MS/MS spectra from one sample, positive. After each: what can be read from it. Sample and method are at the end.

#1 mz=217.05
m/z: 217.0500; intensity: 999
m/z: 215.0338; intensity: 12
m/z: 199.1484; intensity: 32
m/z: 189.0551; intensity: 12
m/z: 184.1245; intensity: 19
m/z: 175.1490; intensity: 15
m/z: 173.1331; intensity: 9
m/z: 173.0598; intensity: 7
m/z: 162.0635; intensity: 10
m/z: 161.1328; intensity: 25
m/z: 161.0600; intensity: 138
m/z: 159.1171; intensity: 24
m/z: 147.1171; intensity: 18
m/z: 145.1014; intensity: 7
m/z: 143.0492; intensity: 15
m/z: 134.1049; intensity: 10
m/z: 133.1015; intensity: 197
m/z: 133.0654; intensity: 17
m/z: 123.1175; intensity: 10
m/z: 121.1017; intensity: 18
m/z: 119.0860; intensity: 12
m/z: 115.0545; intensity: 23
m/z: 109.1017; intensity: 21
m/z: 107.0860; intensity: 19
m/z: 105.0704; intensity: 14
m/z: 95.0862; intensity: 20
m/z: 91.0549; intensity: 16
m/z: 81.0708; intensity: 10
Fragments with one fitting formula: 115.0545 C9H7+. Observed at 7.5 min.

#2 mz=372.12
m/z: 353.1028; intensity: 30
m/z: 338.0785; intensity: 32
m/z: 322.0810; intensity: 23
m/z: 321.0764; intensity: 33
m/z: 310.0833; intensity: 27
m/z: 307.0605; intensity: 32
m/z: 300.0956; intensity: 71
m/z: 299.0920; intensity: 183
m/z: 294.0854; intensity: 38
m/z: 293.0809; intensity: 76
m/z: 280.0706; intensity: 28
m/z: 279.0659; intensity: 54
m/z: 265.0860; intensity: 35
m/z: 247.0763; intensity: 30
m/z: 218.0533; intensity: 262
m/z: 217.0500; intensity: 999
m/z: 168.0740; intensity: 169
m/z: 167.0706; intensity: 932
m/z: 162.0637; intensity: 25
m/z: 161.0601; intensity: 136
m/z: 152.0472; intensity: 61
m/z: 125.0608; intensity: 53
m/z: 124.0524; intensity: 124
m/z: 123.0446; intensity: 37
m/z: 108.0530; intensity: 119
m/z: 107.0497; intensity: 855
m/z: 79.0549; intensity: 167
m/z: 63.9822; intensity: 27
Reads as calcium adduct ion (CaC14H24N2O7+). Estimated probability 0.58. Observed at 7.5 min.

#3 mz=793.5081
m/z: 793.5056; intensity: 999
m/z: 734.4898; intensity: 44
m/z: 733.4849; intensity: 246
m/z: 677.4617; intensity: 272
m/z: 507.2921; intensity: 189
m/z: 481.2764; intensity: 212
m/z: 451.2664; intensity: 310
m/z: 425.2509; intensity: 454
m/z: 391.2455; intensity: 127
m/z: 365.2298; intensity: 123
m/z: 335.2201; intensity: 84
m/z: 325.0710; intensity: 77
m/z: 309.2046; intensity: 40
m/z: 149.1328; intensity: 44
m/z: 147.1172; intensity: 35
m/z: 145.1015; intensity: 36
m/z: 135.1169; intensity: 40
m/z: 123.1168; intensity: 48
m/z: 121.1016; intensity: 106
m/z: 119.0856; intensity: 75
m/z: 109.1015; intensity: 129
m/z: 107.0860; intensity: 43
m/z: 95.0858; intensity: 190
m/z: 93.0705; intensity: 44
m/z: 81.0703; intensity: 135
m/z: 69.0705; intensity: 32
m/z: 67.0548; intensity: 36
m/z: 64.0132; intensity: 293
Fragments with one fitting formula: 149.1328 C11H17+, 145.1015 C11H13+, 119.0856 C9H11+, 109.1015 C8H13+, 107.0860 C8H11+, 95.0858 C7H11+, 93.0705 C7H9+, 81.0703 C6H9+, 69.0705 C5H9+, 67.0548 C5H7+. Observed at 7.6 min.

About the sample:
Sample origin: Euphorbiaceae
Instrument: Q-Exactive Plus
Study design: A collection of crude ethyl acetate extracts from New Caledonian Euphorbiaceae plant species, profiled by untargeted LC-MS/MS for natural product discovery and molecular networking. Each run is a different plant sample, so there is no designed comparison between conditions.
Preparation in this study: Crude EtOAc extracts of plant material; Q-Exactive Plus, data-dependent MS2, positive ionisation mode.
Extract: ethyl acetate
Setting: New Caledonia
Method: Q-Exactive Plus, ddMS2, positive mode
Material: plant crude extract
Study: New Caledonian Euphorbiaceae part1
MassIVE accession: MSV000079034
